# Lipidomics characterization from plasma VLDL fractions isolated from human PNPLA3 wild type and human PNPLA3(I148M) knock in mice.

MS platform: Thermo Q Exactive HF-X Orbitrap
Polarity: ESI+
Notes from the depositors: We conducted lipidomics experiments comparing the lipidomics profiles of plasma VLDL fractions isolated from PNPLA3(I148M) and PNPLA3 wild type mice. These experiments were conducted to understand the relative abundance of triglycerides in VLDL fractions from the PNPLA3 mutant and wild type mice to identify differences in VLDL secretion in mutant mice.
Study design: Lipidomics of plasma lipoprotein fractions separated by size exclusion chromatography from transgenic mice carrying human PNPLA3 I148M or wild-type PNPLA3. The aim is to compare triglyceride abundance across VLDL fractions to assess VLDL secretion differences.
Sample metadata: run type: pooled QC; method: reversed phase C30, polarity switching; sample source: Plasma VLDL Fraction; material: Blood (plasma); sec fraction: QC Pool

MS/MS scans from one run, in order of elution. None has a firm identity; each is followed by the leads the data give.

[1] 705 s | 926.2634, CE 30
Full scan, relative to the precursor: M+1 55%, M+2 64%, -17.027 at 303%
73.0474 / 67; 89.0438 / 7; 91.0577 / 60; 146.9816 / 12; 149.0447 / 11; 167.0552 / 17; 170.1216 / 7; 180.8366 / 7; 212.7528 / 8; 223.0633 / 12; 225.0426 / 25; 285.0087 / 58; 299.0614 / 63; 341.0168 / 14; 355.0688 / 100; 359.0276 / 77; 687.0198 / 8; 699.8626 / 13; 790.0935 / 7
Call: Reads as siloxane background ion. (p = 0.95)

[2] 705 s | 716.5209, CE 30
57.0705 / 21 <C4H9+>; 59.0610 / 8; 67.0548 / 16 <C5H7+>; 71.0860 / 18 <C5H11+>; 81.0702 / 33 <C6H9+>; 83.0859 / 14 <C6H11+>; 85.1015 / 9 <C6H13+>; 89.0601 / 64; 95.0858 / 32 <C7H11+>; 97.1017 / 8 <C7H13+>; 105.0702 / 32 <C8H9+>; 109.1014 / 25 <C8H13+>; 120.0723 / 8; 122.0965 / 11 <C8H12N+>; 123.1169 / 11 <C9H15+>; 131.0851 / 12 <C10H11+>; 133.0858 / 49; 137.9073 / 7; 146.9816 / 47; 172.9696 / 6; 225.7406 / 7; 340.3655 / 7; 355.2982 / 17; 358.3095 / 14; 384.3255 / 64 <C26H42NO+>; 386.3407 / 100; 401.3532 / 10; 403.3662 / 10; 440.2452 / 8; 575.5015 / 40
Call: A weak lead: PE 34:2, C39H74NO8P, [M+H]+. (p = 0.57) The spectrum may be mixed.

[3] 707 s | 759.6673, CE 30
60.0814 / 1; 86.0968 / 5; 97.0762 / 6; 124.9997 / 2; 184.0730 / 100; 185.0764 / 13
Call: Low-mass fragments fit 97.0762 C5H9N2+, 86.0968 C5H12N+. Formula: undetermined. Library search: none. The spectrum may be mixed.

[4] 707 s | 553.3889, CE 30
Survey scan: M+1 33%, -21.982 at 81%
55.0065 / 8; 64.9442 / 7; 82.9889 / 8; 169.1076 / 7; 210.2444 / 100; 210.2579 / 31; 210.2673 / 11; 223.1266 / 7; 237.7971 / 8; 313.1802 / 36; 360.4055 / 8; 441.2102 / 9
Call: Composition C30H58NaO5S+; not identified further. Another ion of the same compound would help confirm this. Some main peaks are unassigned, so the spectrum may be mixed.

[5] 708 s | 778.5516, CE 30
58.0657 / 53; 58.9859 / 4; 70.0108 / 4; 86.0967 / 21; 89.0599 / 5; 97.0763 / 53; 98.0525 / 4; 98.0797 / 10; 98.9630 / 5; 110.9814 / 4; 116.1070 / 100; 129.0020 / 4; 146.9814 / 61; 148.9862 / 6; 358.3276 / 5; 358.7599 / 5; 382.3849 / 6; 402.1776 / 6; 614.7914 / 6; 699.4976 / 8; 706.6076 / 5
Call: Low-mass fragments fit 116.1070 C6H14NO+, 97.0763 C5H9N2+, 89.0599 C4H9O2+, 86.0967 C5H12N+. Formula: undetermined. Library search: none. The spectrum may be mixed.

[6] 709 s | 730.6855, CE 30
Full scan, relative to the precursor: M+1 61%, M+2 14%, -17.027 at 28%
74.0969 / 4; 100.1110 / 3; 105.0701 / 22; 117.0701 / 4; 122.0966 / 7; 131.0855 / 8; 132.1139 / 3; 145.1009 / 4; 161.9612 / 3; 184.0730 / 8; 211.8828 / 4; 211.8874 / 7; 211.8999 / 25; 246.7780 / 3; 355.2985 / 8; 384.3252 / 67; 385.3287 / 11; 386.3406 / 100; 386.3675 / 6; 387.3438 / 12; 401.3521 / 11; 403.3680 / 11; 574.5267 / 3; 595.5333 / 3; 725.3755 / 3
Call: Low-mass fragments fit 131.0855 C10H11+, 122.0966 C8H12N+, 105.0701 C8H9+. Formula: undetermined. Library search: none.

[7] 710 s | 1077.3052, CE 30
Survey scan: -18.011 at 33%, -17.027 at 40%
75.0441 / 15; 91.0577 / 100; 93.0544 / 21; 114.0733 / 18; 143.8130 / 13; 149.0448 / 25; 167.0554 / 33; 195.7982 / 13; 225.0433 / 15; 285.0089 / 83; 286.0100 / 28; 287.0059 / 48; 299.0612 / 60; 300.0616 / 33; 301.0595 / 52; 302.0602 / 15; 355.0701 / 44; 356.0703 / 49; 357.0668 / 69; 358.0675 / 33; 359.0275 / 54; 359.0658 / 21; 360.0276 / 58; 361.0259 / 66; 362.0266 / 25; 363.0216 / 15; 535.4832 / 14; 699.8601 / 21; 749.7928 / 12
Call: Low-mass fragments fit 149.0448 C5H9O5+, 93.0544 C3H9O3+, 75.0441 C3H7O2+. Formula: undetermined. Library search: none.

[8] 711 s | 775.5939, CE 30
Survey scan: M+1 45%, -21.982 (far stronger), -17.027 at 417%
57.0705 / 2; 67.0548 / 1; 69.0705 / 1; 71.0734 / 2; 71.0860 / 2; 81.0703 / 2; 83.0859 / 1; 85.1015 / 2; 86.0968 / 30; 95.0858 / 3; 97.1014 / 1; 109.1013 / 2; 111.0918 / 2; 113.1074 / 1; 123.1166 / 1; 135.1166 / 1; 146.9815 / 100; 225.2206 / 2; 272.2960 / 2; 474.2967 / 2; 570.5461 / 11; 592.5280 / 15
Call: Composition C42H84N2O8P+; not identified further. Another ion of the same compound would help confirm this. Some main peaks are unassigned, so the spectrum may be mixed.

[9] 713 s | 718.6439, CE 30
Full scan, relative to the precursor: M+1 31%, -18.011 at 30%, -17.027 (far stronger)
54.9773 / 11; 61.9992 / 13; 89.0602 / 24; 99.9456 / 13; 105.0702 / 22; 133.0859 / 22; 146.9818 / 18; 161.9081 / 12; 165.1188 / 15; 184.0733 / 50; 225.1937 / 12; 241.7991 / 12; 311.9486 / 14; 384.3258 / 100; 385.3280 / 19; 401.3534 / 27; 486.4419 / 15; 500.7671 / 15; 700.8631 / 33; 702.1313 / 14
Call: Low-mass fragments fit 133.0859 C6H13O3+, 105.0702 C8H9+, 89.0602 C4H9O2+. Formula: undetermined. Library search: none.

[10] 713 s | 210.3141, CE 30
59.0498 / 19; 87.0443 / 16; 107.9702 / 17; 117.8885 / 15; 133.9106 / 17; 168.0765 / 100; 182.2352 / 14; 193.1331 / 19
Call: Formula: undetermined. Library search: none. The spectrum may be mixed.

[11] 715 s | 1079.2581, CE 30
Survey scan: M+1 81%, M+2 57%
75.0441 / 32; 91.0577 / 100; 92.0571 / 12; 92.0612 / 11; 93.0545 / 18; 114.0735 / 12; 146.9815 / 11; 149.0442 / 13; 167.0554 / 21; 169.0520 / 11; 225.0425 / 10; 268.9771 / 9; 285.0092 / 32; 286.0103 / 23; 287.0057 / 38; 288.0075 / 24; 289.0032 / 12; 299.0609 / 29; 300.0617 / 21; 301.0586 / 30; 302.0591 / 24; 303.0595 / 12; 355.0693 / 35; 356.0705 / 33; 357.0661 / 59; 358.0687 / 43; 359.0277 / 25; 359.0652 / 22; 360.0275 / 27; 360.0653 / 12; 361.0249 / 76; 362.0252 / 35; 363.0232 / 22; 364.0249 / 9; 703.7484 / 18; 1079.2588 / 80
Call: Low-mass fragments fit 93.0545 C3H9O3+, 75.0441 C3H7O2+. Formula: undetermined. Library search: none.

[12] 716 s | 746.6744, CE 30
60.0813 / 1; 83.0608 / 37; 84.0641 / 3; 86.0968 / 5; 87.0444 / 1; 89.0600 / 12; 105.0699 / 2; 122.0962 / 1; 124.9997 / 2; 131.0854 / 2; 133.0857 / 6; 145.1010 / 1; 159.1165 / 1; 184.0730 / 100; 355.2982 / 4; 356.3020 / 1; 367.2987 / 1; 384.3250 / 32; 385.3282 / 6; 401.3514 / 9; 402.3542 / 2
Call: Low-mass fragments fit 133.0857 C6H13O3+, 89.0600 C4H9O2+, 83.0608 C4H7N2+. Formula: undetermined. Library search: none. The spectrum may be mixed.

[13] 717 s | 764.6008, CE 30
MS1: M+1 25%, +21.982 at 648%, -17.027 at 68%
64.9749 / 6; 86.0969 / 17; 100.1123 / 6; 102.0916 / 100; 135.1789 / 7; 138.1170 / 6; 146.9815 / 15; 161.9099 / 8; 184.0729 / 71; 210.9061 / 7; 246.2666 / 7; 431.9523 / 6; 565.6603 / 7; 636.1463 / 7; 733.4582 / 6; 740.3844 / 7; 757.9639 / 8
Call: Low-mass fragments fit 102.0916 C5H12NO+, 100.1123 C6H14N+, 86.0969 C5H12N+. Formula: undetermined. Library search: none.

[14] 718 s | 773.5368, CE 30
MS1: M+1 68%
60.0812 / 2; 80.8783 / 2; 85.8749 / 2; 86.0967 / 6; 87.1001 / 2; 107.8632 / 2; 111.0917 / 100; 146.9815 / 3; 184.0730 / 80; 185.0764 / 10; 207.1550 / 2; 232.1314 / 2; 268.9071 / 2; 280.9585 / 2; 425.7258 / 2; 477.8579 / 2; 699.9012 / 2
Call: Low-mass fragments fit 111.0917 C6H11N2+, 86.0967 C5H12N+. Formula: undetermined. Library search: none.

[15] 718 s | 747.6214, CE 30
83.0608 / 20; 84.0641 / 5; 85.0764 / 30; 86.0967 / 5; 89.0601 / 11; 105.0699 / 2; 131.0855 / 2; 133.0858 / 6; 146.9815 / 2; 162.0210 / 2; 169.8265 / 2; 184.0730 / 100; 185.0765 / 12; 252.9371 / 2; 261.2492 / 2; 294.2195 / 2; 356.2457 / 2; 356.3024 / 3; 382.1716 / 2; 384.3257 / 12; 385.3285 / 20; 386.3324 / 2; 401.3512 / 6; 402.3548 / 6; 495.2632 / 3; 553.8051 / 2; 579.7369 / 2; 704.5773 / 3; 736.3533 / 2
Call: Low-mass fragments fit 133.0858 C6H13O3+, 89.0601 C4H9O2+, 86.0967 C5H12N+, 85.0764 C4H9N2+, 83.0608 C4H7N2+. Formula: undetermined. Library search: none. The spectrum may be mixed.

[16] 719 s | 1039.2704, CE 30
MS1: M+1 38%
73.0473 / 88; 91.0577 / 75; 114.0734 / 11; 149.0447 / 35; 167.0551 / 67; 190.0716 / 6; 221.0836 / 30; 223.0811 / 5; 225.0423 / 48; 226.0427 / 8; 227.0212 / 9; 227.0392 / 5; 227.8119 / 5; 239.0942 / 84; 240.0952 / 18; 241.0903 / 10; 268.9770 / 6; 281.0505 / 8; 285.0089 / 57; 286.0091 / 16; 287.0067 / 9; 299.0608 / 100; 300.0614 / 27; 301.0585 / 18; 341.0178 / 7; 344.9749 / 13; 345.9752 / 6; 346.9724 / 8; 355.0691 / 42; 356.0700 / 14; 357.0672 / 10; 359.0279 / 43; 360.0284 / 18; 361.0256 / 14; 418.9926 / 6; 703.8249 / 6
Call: Reads as siloxane background ion. (p = 0.95)
